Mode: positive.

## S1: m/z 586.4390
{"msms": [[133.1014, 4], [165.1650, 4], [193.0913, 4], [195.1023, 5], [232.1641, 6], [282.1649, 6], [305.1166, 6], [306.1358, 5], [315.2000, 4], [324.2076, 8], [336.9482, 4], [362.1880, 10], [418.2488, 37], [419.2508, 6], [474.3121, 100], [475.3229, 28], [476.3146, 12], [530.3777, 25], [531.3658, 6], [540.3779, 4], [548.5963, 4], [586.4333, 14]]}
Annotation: Neutral losses: C4H8 to 530.3777. Main product ions: 530.3777 C32H53NO3P+, 474.3121 C28H45NO3P+, 418.2488 C24H37NO3P+. Ion C36H61NO3P+, likely [M+H]+ of C36H60NO3P; structure open. Retention time: 582 s.
Chance of each structure for C36H60NO3P [M+H]+: 0.11 CCCCN(CCCC)P(=O)(Oc1ccc(C(C)(C)C)cc1C(C)(C)C)Oc1ccc(C(C)(C)C)cc1C(C)(C)C (in silico); 0.03 CC(C)(C)c1cc(C(C)(C)C)c(OP(N)(=O)Oc2c(C(C)(C)C)cc(C(C)(C)C)cc2C(C)(C)C)c(C(C)(C)C)c1 (in silico); 0.86 none of these

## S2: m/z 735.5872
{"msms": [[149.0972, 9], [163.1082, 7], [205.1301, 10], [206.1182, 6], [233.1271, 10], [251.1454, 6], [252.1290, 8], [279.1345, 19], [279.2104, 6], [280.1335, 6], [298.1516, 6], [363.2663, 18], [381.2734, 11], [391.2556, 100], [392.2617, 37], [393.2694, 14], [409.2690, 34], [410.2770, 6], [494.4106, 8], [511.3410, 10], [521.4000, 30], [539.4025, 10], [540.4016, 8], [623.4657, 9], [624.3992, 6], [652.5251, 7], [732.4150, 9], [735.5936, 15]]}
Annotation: Best ion formula, uncertain: C43H79N2O7+. Retention time: 581 s.

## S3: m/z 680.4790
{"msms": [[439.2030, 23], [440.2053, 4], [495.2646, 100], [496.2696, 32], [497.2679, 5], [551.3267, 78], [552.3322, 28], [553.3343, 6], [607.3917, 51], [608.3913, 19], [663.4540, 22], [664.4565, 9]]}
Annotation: Neutral losses: NH3 to 663.4540. [M+NH4]+ of C42H63O4P, probably Tris(2,4-di-tert-butylphenyl)phosphate, CC(C)(C)c1ccc(OP(=O)(Oc2ccc(C(C)(C)C)cc2C(C)(C)C)Oc2ccc(C(C)(C)C)cc2C(C)(C)C)c(C(C)(C)C)c1. Retention time: 614 s.
Chance of each structure for C42H63O4P [M+NH4]+: 0.80 Tris(2,4-di-tert-butylphenyl)phosphate, CC(C)(C)c1ccc(OP(=O)(Oc2ccc(C(C)(C)C)cc2C(C)(C)C)Oc2ccc(C(C)(C)C)cc2C(C)(C)C)c(C(C)(C)C)c1; 0.20 none of these

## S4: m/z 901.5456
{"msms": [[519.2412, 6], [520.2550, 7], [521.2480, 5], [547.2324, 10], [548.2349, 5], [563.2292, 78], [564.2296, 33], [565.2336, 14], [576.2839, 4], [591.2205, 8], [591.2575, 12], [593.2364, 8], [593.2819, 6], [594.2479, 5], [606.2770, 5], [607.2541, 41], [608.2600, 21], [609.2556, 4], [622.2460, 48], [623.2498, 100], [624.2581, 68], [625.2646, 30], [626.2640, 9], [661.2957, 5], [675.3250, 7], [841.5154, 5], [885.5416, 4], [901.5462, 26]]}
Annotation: Best ion formula, uncertain: C55H73N4O7+. This scan alone may not settle the call. Retention time: 626 s.

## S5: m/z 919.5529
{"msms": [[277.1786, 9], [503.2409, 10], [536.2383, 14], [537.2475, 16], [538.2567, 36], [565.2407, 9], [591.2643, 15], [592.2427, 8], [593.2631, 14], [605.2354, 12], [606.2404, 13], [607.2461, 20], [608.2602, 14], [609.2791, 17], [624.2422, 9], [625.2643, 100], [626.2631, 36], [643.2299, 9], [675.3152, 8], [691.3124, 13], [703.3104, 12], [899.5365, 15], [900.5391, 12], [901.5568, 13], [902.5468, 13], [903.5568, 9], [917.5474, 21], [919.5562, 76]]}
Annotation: Best ion formula, uncertain: C55H75N4O8+. This scan alone may not settle the call. Retention time: 590 s.

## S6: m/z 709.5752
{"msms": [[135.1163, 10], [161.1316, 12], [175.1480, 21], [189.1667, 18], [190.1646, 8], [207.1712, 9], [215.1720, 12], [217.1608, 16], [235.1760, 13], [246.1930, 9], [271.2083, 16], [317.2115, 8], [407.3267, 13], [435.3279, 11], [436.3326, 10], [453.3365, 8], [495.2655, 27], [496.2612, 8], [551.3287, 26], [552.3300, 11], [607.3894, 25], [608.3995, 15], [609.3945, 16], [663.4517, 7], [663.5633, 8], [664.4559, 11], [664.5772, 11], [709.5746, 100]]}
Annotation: Peaks explained: 175.1480 C13H19+, 161.1316 C12H17+, 135.1163 C10H15+. Best ion formula, uncertain: C46H77O5+. Retention time: 626 s.

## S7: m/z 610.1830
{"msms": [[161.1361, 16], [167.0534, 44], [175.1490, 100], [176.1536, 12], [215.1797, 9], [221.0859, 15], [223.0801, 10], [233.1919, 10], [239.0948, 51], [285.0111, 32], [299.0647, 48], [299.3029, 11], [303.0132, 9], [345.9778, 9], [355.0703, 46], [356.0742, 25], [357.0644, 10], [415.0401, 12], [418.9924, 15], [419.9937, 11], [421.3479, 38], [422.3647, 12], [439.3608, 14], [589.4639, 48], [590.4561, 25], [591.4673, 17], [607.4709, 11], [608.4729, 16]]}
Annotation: Likely siloxane background ion. This scan alone may not settle the call. Retention time: 606 s.

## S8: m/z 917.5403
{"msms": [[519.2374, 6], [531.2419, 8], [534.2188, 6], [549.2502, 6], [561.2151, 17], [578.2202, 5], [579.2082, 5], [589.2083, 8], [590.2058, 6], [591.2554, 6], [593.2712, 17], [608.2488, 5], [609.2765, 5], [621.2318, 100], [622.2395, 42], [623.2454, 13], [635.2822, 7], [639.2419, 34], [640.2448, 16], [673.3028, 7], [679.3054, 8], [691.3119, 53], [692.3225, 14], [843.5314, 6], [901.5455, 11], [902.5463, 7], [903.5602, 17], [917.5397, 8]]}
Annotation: Ion C55H73N4O8+, likely [M+H]+ of C55H72N4O8; structure open. Class: Tetrapyrroles and derivatives. Retention time: 608 s.

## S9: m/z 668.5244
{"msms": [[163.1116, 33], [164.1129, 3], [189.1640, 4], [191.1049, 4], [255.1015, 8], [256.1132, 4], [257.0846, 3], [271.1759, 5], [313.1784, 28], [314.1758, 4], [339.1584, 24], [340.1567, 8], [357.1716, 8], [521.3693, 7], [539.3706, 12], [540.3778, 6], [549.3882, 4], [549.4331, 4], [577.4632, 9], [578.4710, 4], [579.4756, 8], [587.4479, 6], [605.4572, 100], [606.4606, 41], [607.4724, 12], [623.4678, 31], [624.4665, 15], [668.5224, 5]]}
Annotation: Neutral losses: C2H7N to 623.4678. Small ions: 163.1116 C11H15O+. Tentative formulas, best first: C42H70NO5+, score 0.67. Retention time: 603 s.

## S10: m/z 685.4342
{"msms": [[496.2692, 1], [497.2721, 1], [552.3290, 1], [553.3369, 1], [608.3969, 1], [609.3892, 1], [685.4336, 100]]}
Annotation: Best ion formula, uncertain: C42H63NaO4P+. Another ion of the same compound would help confirm this. Retention time: 615 s.

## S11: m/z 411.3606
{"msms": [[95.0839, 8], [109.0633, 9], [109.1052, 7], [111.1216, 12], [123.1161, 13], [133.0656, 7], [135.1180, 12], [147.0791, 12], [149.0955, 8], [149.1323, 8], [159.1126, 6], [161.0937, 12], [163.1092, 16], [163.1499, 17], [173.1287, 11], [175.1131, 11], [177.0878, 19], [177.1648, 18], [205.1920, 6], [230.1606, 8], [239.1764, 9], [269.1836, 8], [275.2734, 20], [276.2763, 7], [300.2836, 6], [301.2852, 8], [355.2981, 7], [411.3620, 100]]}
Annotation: Neutral losses: C4H8 to 355.2981. Best ion formula, uncertain: C29H47O+. Retention time: 576 s.

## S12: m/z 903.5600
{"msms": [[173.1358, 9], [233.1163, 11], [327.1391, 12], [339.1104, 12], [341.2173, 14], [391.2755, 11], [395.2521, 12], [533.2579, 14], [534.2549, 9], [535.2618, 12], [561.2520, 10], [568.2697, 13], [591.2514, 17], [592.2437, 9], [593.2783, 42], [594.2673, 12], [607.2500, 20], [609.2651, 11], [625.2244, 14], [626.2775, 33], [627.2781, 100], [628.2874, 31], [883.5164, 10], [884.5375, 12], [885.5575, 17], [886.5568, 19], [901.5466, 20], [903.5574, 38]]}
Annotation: Best ion formula, uncertain: C55H75N4O7+. Retention time: 584 s.

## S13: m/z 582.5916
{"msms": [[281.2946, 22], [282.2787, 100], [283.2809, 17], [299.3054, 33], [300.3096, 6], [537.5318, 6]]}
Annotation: Likely N-[2-(hexadecanoylamino)ethyl]octadecanamide, CCCCCCCCCCCCCCCCCC(=O)NCCNC(=O)CCCCCCCCCCCCCCC or a close isomer (C36H72N2O2, [M+NH4]+). Retention time: 623 s.
Chance of each structure for C36H72N2O2 [M+NH4]+: 0.71 N-[2-(hexadecanoylamino)ethyl]octadecanamide, CCCCCCCCCCCCCCCCCC(=O)NCCNC(=O)CCCCCCCCCCCCCCC; 0.29 none of these

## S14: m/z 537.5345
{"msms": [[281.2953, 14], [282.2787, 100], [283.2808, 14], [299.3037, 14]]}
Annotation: Tentatively N-[2-(hexadecanoylamino)ethyl]hexadecanamide, CCCCCCCCCCCCCCCC(=O)NCCNC(=O)CCCCCCCCCCCCCCC or a related isomer (C34H68N2O2, [M+H]+). Class: Fatty Acyls. Retention time: 625 s.
Chance of each structure for C34H68N2O2 [M+H]+: 0.68 N-[2-(hexadecanoylamino)ethyl]hexadecanamide, CCCCCCCCCCCCCCCC(=O)NCCNC(=O)CCCCCCCCCCCCCCC; 0.32 none of these

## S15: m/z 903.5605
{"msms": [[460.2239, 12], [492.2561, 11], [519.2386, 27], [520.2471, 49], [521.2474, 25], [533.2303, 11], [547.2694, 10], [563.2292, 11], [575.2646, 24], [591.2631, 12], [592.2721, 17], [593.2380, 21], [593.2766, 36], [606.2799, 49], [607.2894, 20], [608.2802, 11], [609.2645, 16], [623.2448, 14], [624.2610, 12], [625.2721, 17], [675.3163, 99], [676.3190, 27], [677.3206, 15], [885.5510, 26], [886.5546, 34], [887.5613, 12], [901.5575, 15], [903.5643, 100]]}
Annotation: Neutral losses: H2O to 885.5510. Ion C55H75N4O7+, likely [M+H]+ of C55H74N4O7; structure open. Retention time: 629 s.

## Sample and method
Species: Atta texana
Instrument: maXis
Sample metadata: material: fungus garden; method: C18 reversed phase LC, maXis Q-TOF, ESI positive; extract: dichloromethane-methanol (2:1); setting: fungus garden layer C
Title: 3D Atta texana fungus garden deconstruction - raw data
